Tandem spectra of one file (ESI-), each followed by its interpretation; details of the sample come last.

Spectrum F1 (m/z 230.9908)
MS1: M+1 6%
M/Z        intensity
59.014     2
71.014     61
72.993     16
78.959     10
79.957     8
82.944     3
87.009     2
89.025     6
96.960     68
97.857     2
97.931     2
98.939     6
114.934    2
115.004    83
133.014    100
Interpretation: Likely formula C4H9O9P ([M-H]-, ion C4H8O9P-). RT 38 s. Collision energy 60.
Peak assignments: m/z 71.014 C3H3O2-; m/z 72.993 C2HO3-; m/z 78.959 O3P-; m/z 89.025 C3H5O3-; m/z 115.004 C4H3O4-; m/z 133.014 C4H5O5-

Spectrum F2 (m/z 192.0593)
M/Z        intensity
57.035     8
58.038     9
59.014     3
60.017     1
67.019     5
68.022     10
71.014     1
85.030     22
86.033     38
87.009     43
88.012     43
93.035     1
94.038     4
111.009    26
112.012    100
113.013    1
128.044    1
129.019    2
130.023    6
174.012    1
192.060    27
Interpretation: Composition C7H11O6-; not identified further. The selected precursor is its M+1 isotope peak. The spectrum may be mixed. RT 48 s. Collision energy 60.

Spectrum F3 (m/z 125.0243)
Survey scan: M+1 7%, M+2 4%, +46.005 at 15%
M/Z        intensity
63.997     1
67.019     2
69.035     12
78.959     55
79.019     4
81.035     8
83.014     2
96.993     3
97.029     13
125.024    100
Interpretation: Composition C6H5O3-; not identified further. Possibly formed in the source. RT 48 s. Collision energy 60.

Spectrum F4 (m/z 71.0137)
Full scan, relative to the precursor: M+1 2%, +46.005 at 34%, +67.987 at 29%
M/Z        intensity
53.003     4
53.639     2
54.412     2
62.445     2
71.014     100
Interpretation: Tentative composition C3H3O2-. Possibly formed in the source. RT 38 s. Collision energy 60.

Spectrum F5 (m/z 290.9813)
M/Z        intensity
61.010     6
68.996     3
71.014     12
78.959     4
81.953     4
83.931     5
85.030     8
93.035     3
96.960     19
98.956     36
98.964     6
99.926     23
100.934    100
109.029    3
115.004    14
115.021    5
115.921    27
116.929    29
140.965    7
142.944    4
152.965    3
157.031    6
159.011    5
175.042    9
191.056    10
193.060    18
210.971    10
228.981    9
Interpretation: Likely inorganic or metal-containing ion. RT 37 s. Collision energy 60.

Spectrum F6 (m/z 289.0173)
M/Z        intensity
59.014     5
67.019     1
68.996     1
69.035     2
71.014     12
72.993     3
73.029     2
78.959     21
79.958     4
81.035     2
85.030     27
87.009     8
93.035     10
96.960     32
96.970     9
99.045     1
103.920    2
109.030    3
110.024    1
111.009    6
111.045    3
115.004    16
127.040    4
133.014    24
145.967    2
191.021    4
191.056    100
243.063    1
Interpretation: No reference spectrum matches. No confident formula. By mass alone: 115.004 C4H3O4-, 111.009 C5H3O3-, 93.035 C6H5O-, 87.009 C3H3O3-, 85.030 C4H5O2-, 71.014 C3H3O2-. The spectrum may be mixed. RT 40 s. Collision energy 60.

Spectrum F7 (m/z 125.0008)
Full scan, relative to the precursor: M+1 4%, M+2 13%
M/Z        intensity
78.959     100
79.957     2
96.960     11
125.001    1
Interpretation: Likely formula C2H7O4P ([M-H]-, ion C2H6O4P-). RT 35 s. Collision energy 60.
Structure candidates for C2H7O4P [M-H]-, most likely first: Ethyl dihydrogen phosphate, CCOP(=O)(O)O (0.16); O=P(O)(O)CCO (0.11); Dimethyl phosphate, COP(=O)(O)OC (0.07); CC(O)=P(O)(O)O (0.05); not listed (0.61)
Peak assignments: m/z 78.959 O3P-; m/z 125.001 C2H6O4P- (precursor)

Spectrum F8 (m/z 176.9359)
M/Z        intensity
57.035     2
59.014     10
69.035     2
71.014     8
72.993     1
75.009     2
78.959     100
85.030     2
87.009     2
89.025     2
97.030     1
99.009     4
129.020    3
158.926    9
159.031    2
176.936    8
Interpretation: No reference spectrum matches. No confident formula. Neutral losses: H3PO4 to 78.959. The spectrum may be mixed. RT 46 s. Collision energy 60.

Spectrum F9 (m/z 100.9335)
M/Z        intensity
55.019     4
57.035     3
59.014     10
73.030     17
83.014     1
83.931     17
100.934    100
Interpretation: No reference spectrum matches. No confident formula. The spectrum may be mixed. RT 46 s. Collision energy 60.

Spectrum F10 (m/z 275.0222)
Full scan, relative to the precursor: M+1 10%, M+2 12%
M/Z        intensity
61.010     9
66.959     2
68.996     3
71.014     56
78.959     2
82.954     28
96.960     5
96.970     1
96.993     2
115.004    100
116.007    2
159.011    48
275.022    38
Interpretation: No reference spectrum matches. No confident formula. By mass alone: 115.004 C4H3O4-, 71.014 C3H3O2-. RT 36 s. Collision energy 60.

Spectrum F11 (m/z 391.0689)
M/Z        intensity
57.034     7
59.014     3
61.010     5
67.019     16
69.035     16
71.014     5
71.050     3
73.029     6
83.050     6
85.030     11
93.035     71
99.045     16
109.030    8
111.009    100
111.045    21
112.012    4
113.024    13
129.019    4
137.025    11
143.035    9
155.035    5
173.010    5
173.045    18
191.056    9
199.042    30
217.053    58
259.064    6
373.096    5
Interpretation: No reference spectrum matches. No confident formula. By mass alone: 173.045 C7H9O5-, 143.035 C6H7O4-, 113.024 C5H5O3-, 111.045 C6H7O2-, 111.009 C5H3O3-, 109.030 C6H5O2-, 99.045 C5H7O2-, 93.035 C6H5O-, 85.030 C4H5O2-, 83.050 C5H7O-, 73.029 C3H5O2-, 69.035 C4H5O-, 67.019 C4H3O-, 57.034 C3H5O-. Commonly read as 93.035 (phenolate), though other structures fit. The spectrum may be mixed. RT 36 s. Collision energy 60.

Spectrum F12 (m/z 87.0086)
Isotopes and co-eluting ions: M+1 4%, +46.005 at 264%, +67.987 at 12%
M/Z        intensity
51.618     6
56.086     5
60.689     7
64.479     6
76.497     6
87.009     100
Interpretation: Tentative composition C3H3O3-. This scan alone may not settle the call. RT 47 s. Collision energy 60.

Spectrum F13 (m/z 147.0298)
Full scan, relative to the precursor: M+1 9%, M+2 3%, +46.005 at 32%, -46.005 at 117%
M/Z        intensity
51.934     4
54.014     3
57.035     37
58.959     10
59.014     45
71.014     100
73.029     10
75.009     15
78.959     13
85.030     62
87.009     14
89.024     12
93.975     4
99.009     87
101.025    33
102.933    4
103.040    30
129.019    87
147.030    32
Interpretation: Composition C5H7O5-; not identified further. This scan alone may not settle the call. RT 43 s. Collision energy 60.
Peak assignments: m/z 57.035 C3H5O-; m/z 59.014 C2H3O2-; m/z 71.014 C3H3O2-; m/z 73.029 C3H5O2-; m/z 75.009 C2H3O3-; m/z 85.030 C4H5O2-; m/z 87.009 C3H3O3-; m/z 89.024 C3H5O3-; m/z 99.009 C4H3O3-; m/z 101.025 C4H5O3-; m/z 103.040 C4H7O3-; m/z 129.019 C5H5O4-; m/z 147.030 C5H7O5- (precursor)

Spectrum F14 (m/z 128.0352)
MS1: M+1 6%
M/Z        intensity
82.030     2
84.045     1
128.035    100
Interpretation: Composition C5H6NO3-; not identified further. Likely class: Carboxylic acids and derivatives. RT 39 s. Collision energy 60.
Peak assignments: m/z 82.030 C4H4NO-; m/z 84.045 C4H6NO-; m/z 128.035 C5H6NO3- (precursor)

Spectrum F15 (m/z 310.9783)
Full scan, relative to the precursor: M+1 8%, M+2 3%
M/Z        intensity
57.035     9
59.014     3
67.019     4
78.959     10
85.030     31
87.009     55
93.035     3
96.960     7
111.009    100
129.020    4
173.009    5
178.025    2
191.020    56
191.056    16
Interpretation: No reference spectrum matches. No confident formula. By mass alone: 87.009 C3H3O3-, 85.030 C4H5O2-, 57.035 C3H5O-. RT 47 s. Collision energy 60.

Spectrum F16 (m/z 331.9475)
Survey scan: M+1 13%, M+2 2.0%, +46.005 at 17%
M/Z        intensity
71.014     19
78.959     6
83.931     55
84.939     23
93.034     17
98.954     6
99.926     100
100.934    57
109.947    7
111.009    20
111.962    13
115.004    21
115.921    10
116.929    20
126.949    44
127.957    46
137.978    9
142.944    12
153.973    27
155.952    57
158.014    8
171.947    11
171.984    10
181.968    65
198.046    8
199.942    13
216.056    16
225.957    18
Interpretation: Likely inorganic or metal-containing ion. RT 39 s. Collision energy 60.

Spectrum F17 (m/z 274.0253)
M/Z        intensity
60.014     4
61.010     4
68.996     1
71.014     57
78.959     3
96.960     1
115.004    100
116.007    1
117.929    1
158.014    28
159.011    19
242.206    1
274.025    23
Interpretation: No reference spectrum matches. Ranked ion formulas (unconfirmed): C6H14NO7P2- (score 0.24, explains 70%). By mass alone: 115.004 C4H3O4-, 71.014 C3H3O2-. RT 39 s. Collision energy 60.

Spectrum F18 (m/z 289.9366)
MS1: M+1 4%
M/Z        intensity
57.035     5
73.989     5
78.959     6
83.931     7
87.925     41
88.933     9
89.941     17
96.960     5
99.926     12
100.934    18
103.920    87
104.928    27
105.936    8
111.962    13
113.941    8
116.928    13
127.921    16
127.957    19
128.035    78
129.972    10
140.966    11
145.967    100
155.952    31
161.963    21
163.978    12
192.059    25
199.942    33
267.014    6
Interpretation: Likely inorganic or metal-containing ion. RT 45 s. Collision energy 60.

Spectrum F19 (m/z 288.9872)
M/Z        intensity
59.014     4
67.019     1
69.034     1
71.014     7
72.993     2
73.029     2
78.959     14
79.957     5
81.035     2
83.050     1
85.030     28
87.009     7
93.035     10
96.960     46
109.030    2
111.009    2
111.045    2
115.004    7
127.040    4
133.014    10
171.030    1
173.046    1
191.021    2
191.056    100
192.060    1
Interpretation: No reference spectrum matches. No confident formula. By mass alone: 115.004 C4H3O4-, 87.009 C3H3O3-, 85.030 C4H5O2-, 71.014 C3H3O2-. The spectrum may be mixed. RT 37 s. Collision energy 60.

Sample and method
Instrument: Thermo Q Exactive Orbitrap
Run type: pooled QC
Method: negative mode
Run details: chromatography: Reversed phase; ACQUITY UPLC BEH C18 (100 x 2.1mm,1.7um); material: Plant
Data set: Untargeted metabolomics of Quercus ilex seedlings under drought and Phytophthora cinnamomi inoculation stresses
